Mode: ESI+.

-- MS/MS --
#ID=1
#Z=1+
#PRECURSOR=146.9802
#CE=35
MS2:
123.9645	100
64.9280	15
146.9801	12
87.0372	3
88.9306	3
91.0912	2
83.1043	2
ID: Likely inorganic or metal-containing ion. Estimated probability 0.65. Retention time: 13.0 min.

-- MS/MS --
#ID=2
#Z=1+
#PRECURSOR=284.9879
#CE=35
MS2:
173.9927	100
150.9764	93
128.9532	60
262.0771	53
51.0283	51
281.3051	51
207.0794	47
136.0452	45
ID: Likely inorganic or metal-containing ion. A better scan would help confirm this. Estimated probability 0.78. Retention time: 13.0 min.

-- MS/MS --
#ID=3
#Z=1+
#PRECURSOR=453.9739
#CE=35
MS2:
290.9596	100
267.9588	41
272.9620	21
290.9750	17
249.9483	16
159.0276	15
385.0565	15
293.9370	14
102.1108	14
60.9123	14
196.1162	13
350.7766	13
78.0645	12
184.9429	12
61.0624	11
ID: Likely inorganic or metal-containing ion. Estimated probability 0.65. Retention time: 13.1 min.

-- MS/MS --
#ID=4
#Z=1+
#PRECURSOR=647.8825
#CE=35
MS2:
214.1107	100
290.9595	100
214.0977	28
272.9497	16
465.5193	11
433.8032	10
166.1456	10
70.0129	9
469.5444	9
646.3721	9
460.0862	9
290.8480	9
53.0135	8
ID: Likely inorganic or metal-containing ion. A better scan would help confirm this. Estimated probability 0.78. Retention time: 13.2 min.

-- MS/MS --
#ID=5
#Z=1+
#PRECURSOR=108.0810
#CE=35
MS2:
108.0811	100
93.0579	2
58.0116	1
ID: Ion formula probably C7H10N+. May be an in-source fragment. Estimated probability 0.63. Retention time: 13.3 min.
Peak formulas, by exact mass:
108.0811 C7H10N+ (precursor)
93.0579 C6H7N+•

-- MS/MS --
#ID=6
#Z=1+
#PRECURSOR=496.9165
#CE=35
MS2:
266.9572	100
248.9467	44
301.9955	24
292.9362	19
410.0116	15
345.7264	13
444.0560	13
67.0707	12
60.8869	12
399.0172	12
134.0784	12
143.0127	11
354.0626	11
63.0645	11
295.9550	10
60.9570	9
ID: Likely inorganic or metal-containing ion. A better scan would help confirm this. Estimated probability 0.78. Retention time: 13.3 min.

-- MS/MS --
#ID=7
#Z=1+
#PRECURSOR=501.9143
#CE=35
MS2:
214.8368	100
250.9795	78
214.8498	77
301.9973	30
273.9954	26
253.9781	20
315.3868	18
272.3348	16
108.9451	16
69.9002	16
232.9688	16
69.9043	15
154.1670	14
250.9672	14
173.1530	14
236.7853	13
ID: Likely inorganic or metal-containing ion. Estimated probability 0.65. Retention time: 13.4 min.

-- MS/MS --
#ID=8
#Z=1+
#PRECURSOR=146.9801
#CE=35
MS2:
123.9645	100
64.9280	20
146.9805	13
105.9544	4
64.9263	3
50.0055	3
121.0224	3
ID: Probably not a sample metabolite as such: magnesium adduct ion, MgC2H4N2O2Cl+. Estimated probability 0.69. Retention time: 13.5 min.

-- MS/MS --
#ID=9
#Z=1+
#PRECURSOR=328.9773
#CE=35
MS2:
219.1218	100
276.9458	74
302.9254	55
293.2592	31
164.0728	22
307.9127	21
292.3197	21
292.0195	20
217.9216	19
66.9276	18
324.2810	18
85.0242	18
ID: Likely inorganic or metal-containing ion. A better scan would help confirm this. Estimated probability 0.78. Retention time: 13.5 min.

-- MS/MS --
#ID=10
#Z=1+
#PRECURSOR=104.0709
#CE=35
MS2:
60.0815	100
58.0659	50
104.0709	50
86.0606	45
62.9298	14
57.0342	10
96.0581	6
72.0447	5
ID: Likely 3-aminoisobutanoic acid, CC(CN)C(=O)O (C4H9NO2, [M+H]+). Estimated probability 0.72. Retention time: 13.6 min.
Possible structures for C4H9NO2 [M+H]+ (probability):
3-aminoisobutanoic acid, CC(CN)C(=O)O (72%)
not listed (28%)
Peak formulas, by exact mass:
104.0709 C4H10NO2+ (precursor)
86.0606 C4H8NO+ (loss of H2O)
72.0447 C3H6NO+ (loss of CH4O)
60.0815 C3H10N+ (loss of CO2)
58.0659 C3H8N+ (loss of CH2O2)
57.0342 C3H5O+ (loss of CH5NO)

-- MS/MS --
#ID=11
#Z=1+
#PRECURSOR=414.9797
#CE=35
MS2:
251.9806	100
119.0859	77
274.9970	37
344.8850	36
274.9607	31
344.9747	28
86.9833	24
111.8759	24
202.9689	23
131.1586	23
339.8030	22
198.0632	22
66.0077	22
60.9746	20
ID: Likely inorganic or metal-containing ion. Estimated probability 0.65. Retention time: 13.6 min.

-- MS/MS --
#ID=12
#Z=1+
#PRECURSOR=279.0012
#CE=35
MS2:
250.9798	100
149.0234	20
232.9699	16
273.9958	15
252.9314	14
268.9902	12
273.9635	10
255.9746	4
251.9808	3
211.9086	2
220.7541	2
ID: Likely inorganic or metal-containing ion. Estimated probability 0.80. Retention time: 13.6 min.

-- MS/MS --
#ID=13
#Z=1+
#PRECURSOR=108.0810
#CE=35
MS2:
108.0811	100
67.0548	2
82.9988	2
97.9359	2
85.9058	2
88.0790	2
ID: Ion formula probably C7H10N+. Retention time: 13.7 min.

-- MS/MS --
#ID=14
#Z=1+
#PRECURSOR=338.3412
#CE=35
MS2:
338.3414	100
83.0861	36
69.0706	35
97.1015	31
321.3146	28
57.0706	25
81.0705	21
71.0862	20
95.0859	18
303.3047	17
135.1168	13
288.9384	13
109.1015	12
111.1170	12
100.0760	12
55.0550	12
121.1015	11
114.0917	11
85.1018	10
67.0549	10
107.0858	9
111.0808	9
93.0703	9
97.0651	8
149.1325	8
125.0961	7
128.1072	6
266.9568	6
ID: Ion C22H44NO+, likely [M+H]+ of C22H43NO; structure open. Class: Fatty Acyls. Estimated probability 0.92. Retention time: 13.7 min.
Peak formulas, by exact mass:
338.3414 C22H44NO+ (precursor)
303.3047 C22H39+ (loss of H2O + NH3)
149.1325 C11H17+
135.1168 C10H15+
128.1072 C7H14NO+
125.0961 C8H13O+
121.1015 C9H13+
114.0917 C6H12NO+
111.1170 C8H15+
111.0808 C7H11O+
109.1015 C8H13+
107.0858 C8H11+
100.0760 C5H10NO+
97.1015 C7H13+
97.0651 C6H9O+
95.0859 C7H11+
93.0703 C7H9+
85.1018 C6H13+
83.0861 C6H11+
81.0705 C6H9+
71.0862 C5H11+
69.0706 C5H9+
67.0549 C5H7+
57.0706 C4H9+
55.0550 C4H7+

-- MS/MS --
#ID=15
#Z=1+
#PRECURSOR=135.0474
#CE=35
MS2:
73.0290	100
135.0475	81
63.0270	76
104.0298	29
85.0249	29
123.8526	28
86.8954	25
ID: Ion C5H11O2S+, likely [M+H]+ of C5H10O2S; structure open. Estimated probability 0.70. Retention time: 13.7 min.
Peak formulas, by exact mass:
135.0475 C5H11O2S+ (precursor)
73.0290 C3H5O2+ (loss of C2H6S)
63.0270 C2H7S+ (loss of C3H4O2)

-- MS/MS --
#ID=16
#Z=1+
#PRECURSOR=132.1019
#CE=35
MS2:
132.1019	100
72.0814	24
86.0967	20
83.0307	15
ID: Ion C6H14NO2+, likely [M+H]+ of C6H13NO2; structure open. Class: Carboxylic acids and derivatives. Estimated probability 0.72. Retention time: 13.7 min.
Possible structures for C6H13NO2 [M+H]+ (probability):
3-Aminocaproic acid, CCCC(N)CC(=O)O (6%)
Isoleucine, CCC(C)C(N)C(=O)O (4%)
Norleucine, CCCCC(N)C(=O)O (4%)
not listed (86%)
Peak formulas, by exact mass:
132.1019 C6H14NO2+ (precursor)
86.0967 C5H12N+ (loss of CH2O2)
72.0814 C4H10N+ (loss of C2H4O2)

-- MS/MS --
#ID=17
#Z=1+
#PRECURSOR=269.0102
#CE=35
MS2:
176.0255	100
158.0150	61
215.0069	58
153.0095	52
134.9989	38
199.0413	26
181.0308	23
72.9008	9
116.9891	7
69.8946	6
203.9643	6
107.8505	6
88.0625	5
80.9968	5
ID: Likely metal adduct ion. Estimated probability 0.51. Retention time: 14.0 min.

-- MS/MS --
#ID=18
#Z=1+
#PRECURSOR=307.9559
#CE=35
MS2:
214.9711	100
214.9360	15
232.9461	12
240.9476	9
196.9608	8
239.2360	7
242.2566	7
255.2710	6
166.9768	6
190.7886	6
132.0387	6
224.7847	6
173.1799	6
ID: Likely inorganic or metal-containing ion. Estimated probability 0.80. Retention time: 14.0 min.

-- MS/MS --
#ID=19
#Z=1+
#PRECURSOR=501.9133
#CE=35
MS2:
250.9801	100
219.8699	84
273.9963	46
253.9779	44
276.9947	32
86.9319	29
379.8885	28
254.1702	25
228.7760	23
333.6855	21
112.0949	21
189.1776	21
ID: Likely inorganic or metal-containing ion. Estimated probability 0.65. Retention time: 14.1 min.

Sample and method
Mass spectrometer: Q Exactive
Sample metadata: method: HILIC positive mode DDA; run type: pooled QC; chromatography: HILIC; SeQuant ZIC- pHILIC (150 x 2.1mm,5um); material: Marine particulate matter
Study: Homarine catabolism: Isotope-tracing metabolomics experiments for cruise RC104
